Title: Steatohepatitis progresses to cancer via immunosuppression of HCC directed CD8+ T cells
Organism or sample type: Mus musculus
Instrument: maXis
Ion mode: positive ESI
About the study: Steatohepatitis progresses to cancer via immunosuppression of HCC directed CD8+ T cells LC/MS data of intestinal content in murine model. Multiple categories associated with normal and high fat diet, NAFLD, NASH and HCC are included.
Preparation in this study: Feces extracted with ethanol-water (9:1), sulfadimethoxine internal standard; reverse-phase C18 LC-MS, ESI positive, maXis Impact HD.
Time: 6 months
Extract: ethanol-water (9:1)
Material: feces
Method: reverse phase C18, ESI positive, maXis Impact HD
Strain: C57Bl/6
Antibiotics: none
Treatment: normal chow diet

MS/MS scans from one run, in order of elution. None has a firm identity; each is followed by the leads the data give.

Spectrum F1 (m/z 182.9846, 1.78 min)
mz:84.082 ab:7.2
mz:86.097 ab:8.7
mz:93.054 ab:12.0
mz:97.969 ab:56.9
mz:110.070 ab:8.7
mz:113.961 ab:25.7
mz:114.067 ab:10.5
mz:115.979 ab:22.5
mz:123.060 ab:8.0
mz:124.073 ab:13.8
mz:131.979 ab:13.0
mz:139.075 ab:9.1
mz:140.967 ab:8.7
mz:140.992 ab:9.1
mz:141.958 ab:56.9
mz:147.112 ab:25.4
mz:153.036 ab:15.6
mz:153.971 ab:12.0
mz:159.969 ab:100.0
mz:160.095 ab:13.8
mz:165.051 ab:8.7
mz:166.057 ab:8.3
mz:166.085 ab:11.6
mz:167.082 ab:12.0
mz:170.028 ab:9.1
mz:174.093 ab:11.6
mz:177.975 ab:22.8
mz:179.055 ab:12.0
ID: Likely inorganic or metal-containing ion. This scan alone may not settle the call.

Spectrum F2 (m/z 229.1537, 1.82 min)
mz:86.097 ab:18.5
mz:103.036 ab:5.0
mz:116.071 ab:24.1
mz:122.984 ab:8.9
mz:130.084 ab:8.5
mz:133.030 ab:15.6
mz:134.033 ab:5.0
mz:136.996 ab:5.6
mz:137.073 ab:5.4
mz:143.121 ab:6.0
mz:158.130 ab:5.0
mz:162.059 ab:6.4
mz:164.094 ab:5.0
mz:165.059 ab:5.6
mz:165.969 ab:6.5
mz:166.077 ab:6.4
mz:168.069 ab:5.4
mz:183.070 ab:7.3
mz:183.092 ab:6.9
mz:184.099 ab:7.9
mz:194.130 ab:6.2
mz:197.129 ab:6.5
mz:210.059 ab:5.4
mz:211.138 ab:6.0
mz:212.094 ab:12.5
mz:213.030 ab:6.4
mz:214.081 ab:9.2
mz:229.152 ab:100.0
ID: Ion formula C11H21N2O3+; adduct and structure open. This scan alone may not settle the call.

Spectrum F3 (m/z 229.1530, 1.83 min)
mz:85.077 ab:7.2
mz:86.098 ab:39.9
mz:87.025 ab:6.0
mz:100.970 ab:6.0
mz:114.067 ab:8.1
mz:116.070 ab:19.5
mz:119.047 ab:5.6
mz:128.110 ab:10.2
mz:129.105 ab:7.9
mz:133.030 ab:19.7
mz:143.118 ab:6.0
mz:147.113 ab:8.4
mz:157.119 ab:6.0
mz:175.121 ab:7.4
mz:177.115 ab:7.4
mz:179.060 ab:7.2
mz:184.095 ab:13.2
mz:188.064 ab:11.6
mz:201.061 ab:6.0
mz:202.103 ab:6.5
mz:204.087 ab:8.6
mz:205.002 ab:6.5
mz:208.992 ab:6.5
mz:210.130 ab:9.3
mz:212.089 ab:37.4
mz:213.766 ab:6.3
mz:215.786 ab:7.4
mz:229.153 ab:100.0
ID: Ion formula C11H21N2O3+; adduct and structure open. This scan alone may not settle the call.

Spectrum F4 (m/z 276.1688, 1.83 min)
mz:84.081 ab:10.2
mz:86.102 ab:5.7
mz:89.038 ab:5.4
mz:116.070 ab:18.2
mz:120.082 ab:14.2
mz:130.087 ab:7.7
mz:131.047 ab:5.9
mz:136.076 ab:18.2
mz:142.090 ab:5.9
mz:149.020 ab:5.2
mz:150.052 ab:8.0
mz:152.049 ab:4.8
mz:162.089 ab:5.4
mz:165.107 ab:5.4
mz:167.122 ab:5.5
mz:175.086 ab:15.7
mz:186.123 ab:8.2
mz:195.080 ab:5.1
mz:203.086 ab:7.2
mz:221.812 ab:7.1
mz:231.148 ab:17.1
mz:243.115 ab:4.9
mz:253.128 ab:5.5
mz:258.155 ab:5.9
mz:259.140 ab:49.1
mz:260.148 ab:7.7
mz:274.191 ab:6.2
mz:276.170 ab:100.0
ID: Ion formula probably C15H22N3O2+.
Peak formulas, by exact mass: 276.170 precursor | 259.140 C15H19N2O2+ loss of NH3 | 231.148 C14H19N2O+ loss of CH3NO | 186.123 C8H16N3O2+ loss of C7H6 | 175.086 C10H11N2O+ | 162.089 C10H12NO+ | 136.076 C8H10NO+ | 130.087 C6H12NO2+ | 116.070 C5H10NO2+ | 89.038 C7H5+ | 84.081 C5H10N+

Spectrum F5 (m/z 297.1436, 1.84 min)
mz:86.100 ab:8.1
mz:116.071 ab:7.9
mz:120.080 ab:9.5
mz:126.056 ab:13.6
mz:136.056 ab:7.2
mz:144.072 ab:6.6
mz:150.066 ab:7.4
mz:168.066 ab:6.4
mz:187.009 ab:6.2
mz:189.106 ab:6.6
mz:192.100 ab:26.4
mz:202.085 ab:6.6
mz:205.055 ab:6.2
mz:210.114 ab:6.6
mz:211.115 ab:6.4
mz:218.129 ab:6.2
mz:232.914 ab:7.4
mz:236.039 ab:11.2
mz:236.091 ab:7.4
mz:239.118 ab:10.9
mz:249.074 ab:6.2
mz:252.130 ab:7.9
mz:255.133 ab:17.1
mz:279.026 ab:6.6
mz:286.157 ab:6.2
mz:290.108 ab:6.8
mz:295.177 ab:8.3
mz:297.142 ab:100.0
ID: Ion formula probably C14H21N2O5+. This scan alone may not settle the call.

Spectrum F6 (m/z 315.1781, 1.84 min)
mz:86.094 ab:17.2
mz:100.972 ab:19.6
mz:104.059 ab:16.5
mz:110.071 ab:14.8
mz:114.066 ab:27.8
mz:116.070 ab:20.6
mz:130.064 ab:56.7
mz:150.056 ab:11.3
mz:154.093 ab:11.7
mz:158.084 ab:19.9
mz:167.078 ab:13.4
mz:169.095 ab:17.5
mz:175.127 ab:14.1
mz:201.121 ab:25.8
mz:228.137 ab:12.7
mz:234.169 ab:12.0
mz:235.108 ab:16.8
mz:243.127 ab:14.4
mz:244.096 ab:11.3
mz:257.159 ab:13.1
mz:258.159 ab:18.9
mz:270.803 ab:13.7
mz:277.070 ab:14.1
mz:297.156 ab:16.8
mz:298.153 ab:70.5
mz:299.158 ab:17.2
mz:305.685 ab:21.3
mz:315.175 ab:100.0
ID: Formula candidates: C17H23N4O2+, score 0.65. The first would be C17H22N4O2 as [M+H]+. Under C17H23N4O2+: peaks explained: 298.153 C17H20N3O2+, 258.159 C15H20N3O+, 228.137 C15H18NO+, 169.095 C8H13N2O2+, 150.056 C8H8NO2+, 130.064 C9H8N+, 116.070 C5H10NO2+, 114.066 C4H8N3O+, 110.071 C5H8N3+. Losses from the precursor: NH3 to 298.153.

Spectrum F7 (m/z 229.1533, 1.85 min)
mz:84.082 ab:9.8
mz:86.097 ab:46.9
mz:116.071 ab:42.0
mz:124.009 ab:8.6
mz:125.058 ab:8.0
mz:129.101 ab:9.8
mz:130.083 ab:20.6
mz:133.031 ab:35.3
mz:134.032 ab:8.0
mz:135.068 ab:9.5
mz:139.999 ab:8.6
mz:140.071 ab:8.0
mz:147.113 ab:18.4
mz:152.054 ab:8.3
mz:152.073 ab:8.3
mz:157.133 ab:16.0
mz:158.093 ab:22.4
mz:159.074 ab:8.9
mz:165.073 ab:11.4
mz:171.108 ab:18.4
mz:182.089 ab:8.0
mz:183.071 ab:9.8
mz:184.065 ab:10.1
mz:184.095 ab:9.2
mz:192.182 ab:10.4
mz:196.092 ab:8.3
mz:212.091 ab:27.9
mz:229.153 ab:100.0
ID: C11H21N2O3+; most likely C11H20N2O3 as [M+H]+. No structure assigned. This scan alone may not settle the call.
Peak formulas, by exact mass: 229.153 precursor | 184.095 C9H14NO3+ loss of C2H7N | 159.074 C6H11N2O3+ loss of C5H10 | 157.133 C8H17N2O+ loss of C3H4O2 | 147.113 C6H15N2O2+ loss of C5H6O | 140.071 C7H10NO2+ loss of C4H11NO | 129.101 C6H13N2O+ | 125.058 C7H9O2+ | 116.071 C5H10NO2+ | 86.097 C5H12N+ | 84.082 C5H10N+

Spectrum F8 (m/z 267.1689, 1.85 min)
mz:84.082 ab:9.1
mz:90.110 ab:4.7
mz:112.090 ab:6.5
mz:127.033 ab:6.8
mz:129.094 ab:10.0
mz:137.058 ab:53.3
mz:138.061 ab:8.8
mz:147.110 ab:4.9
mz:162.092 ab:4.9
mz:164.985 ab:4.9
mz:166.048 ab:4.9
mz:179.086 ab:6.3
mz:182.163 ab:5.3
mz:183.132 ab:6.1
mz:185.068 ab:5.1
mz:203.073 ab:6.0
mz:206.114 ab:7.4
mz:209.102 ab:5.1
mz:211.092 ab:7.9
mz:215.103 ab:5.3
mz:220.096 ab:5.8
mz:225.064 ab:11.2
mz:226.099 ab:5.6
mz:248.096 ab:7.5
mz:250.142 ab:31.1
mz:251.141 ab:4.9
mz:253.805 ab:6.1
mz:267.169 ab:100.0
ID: Ion formula probably C14H23N2O3+.

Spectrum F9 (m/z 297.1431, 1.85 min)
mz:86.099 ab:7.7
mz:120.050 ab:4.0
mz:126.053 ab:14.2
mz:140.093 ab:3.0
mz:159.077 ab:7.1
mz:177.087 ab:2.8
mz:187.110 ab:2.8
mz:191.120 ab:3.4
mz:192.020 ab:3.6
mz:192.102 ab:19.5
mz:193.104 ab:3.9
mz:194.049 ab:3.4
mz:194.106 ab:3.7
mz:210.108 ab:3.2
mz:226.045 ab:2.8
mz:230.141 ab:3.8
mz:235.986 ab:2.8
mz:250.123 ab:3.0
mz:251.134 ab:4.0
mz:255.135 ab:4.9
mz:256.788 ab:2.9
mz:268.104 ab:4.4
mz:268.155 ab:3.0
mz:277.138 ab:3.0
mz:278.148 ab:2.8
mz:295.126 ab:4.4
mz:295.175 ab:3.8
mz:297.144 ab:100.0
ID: Ion formula C14H21N2O5+; adduct and structure open. This scan alone may not settle the call.

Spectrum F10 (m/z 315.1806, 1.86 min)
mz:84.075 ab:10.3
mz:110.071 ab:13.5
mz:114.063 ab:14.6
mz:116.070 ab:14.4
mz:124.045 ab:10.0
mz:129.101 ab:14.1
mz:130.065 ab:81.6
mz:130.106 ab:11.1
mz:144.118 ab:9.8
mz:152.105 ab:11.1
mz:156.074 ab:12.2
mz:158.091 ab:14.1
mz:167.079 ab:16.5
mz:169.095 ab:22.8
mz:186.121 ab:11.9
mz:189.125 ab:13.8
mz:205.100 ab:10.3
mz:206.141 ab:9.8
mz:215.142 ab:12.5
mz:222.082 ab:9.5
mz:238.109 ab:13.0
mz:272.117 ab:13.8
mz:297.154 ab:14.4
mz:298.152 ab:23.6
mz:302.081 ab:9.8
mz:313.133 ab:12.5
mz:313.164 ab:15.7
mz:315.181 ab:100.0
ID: Formula candidates: C17H23N4O2+, score 0.90. The first would be C17H22N4O2 as [M+H]+. Under C17H23N4O2+: fragments: 298.152 C17H20N3O2+, 215.142 C15H19O+, 189.125 C13H17O+, 186.121 C8H16N3O2+, 169.095 C8H13N2O2+, 167.079 C8H11N2O2+, 158.091 C6H12N3O2+, 156.074 C6H10N3O2+, 130.065 C9H8N+, 129.101 C6H13N2O+, 116.070 C5H10NO2+, 110.071 C5H8N3+. Losses from the precursor: NH3 to 298.152.

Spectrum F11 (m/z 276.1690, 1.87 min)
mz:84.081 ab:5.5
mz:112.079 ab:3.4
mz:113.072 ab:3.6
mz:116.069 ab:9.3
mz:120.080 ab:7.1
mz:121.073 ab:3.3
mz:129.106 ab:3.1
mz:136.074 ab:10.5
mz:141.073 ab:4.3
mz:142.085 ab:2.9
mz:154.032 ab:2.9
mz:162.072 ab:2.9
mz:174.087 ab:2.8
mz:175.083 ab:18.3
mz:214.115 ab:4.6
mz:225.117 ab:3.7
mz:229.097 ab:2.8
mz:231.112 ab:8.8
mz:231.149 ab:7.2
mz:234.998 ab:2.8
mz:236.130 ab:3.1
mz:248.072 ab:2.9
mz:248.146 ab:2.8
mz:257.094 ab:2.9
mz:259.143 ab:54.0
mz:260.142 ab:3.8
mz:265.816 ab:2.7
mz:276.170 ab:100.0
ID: Ion formula probably C15H22N3O2+.
Peak formulas, by exact mass: 276.170 precursor | 259.143 C15H19N2O2+ loss of NH3 | 231.149 C14H19N2O+ loss of CH3NO | 231.112 C13H15N2O2+ loss of C2H7N | 142.085 C7H12NO2+ | 136.074 C8H10NO+ | 120.080 C8H10N+ | 116.069 C5H10NO2+ | 113.072 C5H9N2O+ | 84.081 C5H10N+

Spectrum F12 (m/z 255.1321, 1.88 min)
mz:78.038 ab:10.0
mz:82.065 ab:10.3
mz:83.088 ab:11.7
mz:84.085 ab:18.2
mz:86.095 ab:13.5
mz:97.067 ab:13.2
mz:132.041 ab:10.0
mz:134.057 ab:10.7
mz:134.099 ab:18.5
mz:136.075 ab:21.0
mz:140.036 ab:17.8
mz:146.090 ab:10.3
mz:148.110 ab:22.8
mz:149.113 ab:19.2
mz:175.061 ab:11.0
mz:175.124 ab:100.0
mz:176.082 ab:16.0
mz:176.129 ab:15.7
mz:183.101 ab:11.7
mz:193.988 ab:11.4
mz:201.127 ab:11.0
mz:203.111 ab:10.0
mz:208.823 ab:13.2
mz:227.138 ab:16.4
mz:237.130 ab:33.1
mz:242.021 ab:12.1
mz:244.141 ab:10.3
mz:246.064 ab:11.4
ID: [M+H]+ of C12H18N2O4; a weak lead is pyrraline, NC(CCCCn1c(C=O)ccc1CO)C(=O)O or something close to it.
Possible structures for C12H18N2O4 [M+H]+ (probability): pyrraline, NC(CCCCn1c(C=O)ccc1CO)C(=O)O (43%) | something else (57%)
Peak formulas, by exact mass: 227.138 C11H19N2O3+ loss of CO | 183.101 C10H15O3+ loss of C2H4N2O | 175.124 C11H15N2+ loss of CH4O4 | 148.110 C10H14N+ | 136.075 C8H10NO+ | 86.095 C5H12N+ | 82.065 C5H8N+

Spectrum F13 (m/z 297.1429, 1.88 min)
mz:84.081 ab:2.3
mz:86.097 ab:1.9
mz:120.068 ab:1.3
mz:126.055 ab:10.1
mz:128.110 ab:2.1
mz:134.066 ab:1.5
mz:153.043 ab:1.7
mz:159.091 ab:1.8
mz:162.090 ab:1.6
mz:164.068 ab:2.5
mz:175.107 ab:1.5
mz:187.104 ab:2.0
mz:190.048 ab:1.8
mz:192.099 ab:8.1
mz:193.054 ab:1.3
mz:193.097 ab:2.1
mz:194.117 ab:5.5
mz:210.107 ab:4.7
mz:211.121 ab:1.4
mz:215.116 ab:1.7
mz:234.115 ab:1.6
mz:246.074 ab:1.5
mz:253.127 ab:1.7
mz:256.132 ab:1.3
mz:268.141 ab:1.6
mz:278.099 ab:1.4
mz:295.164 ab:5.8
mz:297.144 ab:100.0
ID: C14H21N2O5+; most likely C14H20N2O5 as [M+H]+. No structure assigned. This scan alone may not settle the call.
Possible structures for C14H20N2O5 [M+H]+ (probability): CC(=O)NC(CCCCn1cc(O)c(=O)cc1C)C(=O)O (in silico) (5%) | CC(=O)NC(CCCCn1ccc(=O)c(O)c1C)C(=O)O (in silico) (4%) | CC(=O)NC(CCCCNCC(=O)c1ccco1)C(=O)O (in silico) (3%) | something else (88%)
Peak formulas, by exact mass: 297.144 precursor | 215.116 C13H15N2O+ loss of CH6O4 | 194.117 C11H16NO2+ | 193.097 C10H13N2O2+ | 192.099 C11H14NO2+ | 175.107 C7H15N2O3+ | 164.068 C9H10NO2+ | 162.090 C10H12NO+ | 159.091 C10H11N2+ | 126.055 C6H8NO2+ | 86.097 C5H12N+ | 84.081 C5H10N+

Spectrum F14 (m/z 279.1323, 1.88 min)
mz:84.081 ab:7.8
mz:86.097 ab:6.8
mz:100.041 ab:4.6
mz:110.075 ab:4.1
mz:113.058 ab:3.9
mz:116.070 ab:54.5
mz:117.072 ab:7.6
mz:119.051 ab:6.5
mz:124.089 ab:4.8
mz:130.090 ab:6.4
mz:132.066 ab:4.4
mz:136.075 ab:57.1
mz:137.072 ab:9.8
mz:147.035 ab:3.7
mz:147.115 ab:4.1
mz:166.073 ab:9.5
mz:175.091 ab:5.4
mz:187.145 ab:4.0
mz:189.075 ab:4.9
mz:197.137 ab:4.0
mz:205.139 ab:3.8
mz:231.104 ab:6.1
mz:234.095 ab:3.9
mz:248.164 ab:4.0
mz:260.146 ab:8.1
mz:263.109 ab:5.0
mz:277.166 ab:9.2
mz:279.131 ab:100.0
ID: [M+H]+ of C14H18N2O4; a weak lead is tyrosyl-proline, NC(Cc1ccc(O)cc1)C(=O)N1CCCC1C(=O)O or something close to it.
Possible structures for C14H18N2O4 [M+H]+ (probability): tyrosyl-proline, NC(Cc1ccc(O)cc1)C(=O)N1CCCC1C(=O)O (22%) | something else (78%)
Peak formulas, by exact mass: 279.131 precursor | 147.115 C11H15+ | 136.075 C8H10NO+ | 132.066 C5H10NO3+ | 116.070 C5H10NO2+ | 113.058 C6H9O2+ | 86.097 C5H12N+ | 84.081 C5H10N+

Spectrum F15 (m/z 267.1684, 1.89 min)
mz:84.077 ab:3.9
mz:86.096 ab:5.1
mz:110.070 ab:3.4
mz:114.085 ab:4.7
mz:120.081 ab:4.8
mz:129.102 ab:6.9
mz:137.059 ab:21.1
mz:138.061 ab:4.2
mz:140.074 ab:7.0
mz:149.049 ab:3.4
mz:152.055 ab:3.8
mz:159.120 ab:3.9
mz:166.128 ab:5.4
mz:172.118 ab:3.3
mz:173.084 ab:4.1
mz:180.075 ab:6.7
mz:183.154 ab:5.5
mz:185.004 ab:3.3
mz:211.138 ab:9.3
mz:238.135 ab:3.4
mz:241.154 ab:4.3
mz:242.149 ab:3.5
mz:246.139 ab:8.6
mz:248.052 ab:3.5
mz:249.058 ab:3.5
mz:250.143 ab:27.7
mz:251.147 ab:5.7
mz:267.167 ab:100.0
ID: Ion formula probably C14H23N2O3+.
